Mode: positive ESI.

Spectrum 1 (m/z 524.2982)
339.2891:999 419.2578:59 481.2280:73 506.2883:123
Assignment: Neutral losses: H2O to 506.2883. Candidate ion formulas, none certain: C29H43NNaO6+ 0.41. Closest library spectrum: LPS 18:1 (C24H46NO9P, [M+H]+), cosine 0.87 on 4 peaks; too weak to name it. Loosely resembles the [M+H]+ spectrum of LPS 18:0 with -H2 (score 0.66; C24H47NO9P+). tR 76 s.

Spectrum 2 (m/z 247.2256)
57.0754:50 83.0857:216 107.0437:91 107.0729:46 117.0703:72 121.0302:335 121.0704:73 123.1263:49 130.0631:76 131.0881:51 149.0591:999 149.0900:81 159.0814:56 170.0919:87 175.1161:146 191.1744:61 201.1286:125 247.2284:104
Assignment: No confident formula. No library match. tR 77 s.

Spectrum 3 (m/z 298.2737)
149.0234:47 150.0269:80 151.0286:82 256.9674:62 262.2535:76[C18H32N+ loss of 2 H2O] 280.2632:999[C18H34NO+ loss of H2O] 281.1689:69 281.2538:103
Assignment: C18H36NO2+; most likely C18H35NO2 as [M+H]+. No structure assigned. (p = 0.94). tR 77 s.

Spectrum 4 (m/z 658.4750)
133.0891:27 177.1090:15 227.2006:272[C14H27O2+] 622.1876:14 622.2123:14 641.4402:110 658.4782:999[C32H68NO12+ precursor]
Assignment: [M+NH4]+ of C32H64O12; probably CCCCCCCCCCCC(=O)OCCOCCOCCOCCOCCOCCOCCOCCOCCOCCO or a near isomer. (p = 0.72). tR 78 s.
Possible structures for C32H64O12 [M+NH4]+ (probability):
- CCCCCCCCCCCC(=O)OCCOCCOCCOCCOCCOCCOCCOCCOCCOCCO 0.72
- not listed 0.28

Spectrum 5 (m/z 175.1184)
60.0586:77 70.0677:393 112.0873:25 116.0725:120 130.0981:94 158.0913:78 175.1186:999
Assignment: Ion formula C6H15N4O2+; adduct and structure open. This scan alone may not settle the call. tR 79 s.

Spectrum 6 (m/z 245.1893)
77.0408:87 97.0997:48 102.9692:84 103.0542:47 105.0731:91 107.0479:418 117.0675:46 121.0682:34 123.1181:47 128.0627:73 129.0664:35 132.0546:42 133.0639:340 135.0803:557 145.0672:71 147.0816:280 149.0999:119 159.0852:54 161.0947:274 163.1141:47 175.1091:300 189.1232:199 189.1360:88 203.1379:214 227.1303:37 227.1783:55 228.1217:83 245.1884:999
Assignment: Small ions: 103.0542 C8H7+. No confident formula. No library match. tR 79 s.

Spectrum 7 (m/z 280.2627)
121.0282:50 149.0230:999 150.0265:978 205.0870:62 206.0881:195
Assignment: Ion formula C18H34NO+; adduct and structure open. This ion alone may not settle the call. Some main peaks are unassigned, so the spectrum may be mixed. tR 79 s.

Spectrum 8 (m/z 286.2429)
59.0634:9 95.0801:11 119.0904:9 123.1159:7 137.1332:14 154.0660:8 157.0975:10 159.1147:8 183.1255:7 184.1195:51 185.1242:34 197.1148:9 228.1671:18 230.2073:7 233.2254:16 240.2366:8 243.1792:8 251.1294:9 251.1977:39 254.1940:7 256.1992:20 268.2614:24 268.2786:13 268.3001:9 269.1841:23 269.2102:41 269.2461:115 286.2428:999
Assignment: No confident formula. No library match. tR 80 s.

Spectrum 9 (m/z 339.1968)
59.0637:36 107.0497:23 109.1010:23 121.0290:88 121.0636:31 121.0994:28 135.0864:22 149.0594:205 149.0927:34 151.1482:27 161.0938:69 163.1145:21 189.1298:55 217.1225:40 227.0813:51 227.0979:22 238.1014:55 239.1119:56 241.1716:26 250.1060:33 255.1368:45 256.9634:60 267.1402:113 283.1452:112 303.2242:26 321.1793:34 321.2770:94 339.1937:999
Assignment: Ion formula C22H27O3+; adduct and structure open. This scan alone may not settle the call. tR 80 s.

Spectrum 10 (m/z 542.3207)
86.1014:11 104.1068:41[C5H14NO+] 133.0847:37 146.9865:11 230.2401:31 247.2504:18 287.2533:20 337.2847:16 371.2227:37[C23H31O4+] 483.2491:252[C23H41NaO7P+ loss of C3H9N] 483.2714:50 507.3562:26 525.4063:239 542.3192:999[C26H50NNaO7P+ precursor]
Assignment: C26H50NNaO7P+; most likely C26H50NO7P as [M+Na]+. No structure assigned. This scan alone may not settle the call. (p = 0.90). tR 81 s.

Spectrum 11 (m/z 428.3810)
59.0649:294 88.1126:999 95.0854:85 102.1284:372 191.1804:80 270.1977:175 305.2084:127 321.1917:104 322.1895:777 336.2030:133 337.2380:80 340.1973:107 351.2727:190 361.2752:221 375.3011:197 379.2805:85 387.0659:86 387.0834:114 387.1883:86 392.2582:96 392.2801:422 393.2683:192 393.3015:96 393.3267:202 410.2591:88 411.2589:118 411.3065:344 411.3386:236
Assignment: Small ions: 102.1284 C6H16N+, 95.0854 C7H11+, 88.1126 C5H14N+. No confident formula. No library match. tR 82 s.

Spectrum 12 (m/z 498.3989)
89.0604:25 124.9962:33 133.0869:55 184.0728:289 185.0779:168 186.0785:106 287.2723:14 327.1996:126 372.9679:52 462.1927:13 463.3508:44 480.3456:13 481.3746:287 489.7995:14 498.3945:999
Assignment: Neutral losses: NH3 to 481.3746. Small ions: 133.0869 C6H13O3+, 89.0604 C4H9O2+. Commonly read as 133.0869 (polyethylene glycol unit), though other structures fit. No confident formula. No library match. tR 83 s.

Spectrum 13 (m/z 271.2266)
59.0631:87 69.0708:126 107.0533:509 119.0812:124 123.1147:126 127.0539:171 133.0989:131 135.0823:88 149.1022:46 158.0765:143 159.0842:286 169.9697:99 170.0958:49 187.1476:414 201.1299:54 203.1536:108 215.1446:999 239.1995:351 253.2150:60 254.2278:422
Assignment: Ion formula probably C16H31O3+. This scan alone may not settle the call. tR 84 s.

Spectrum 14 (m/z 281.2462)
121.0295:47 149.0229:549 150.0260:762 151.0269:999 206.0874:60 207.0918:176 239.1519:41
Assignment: Ion formula C18H33O2+; adduct and structure open. This ion alone may not settle the call. Some main peaks are unassigned, so the spectrum may be mixed. tR 84 s.

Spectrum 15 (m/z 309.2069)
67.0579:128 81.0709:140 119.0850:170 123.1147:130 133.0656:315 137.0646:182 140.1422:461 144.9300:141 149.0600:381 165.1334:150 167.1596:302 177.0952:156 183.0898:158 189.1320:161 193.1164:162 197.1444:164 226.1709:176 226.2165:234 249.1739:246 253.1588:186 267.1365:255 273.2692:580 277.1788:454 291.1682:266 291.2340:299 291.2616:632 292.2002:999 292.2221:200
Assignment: Ion formula probably C18H29O4+. This scan alone may not settle the call. tR 84 s.

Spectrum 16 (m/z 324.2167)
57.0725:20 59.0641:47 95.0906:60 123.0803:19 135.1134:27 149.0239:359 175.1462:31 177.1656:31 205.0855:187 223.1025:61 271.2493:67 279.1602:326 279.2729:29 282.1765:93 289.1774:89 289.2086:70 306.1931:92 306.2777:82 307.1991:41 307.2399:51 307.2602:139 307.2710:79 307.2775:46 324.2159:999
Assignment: Ion formula probably C18H30NO4+. tR 85 s.

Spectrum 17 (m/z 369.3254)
171.1154:106 183.1160:32[C14H15+] 199.1506:16 255.2106:131[C19H27+] 284.2366:346[C20H30N+ loss of C5H11N] 311.2654:15 312.2698:317[C22H34N+ loss of C3H7N] 327.0788:23 351.3303:19 369.3268:999[C25H41N2+ precursor]
Assignment: C25H41N2+; most likely C25H40N2 as [M+H]+. No structure assigned. (p = 0.88). tR 85 s.

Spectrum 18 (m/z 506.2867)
105.0712:101 249.1130:111[C14H17O4+] 365.2711:999[C22H37O4+] 369.1683:117[C15H30O8P+] 489.2279:776 506.2891:819[C24H45NO8P+ precursor]
Assignment: Ion formula probably C24H45NO8P+. tR 85 s.

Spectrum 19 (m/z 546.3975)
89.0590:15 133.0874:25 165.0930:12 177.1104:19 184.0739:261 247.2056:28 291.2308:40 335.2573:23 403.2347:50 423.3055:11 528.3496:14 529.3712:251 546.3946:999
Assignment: Neutral losses: NH3 to 529.3712. Small ions: 89.0590 C4H9O2+. No confident formula. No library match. tR 86 s.

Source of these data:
Organism: Mus musculus
Strain: C57BL/6
Treatment: high-fat diet plus streptozotocin
Material: dorsal root ganglia
Time: 24 weeks of age
Study: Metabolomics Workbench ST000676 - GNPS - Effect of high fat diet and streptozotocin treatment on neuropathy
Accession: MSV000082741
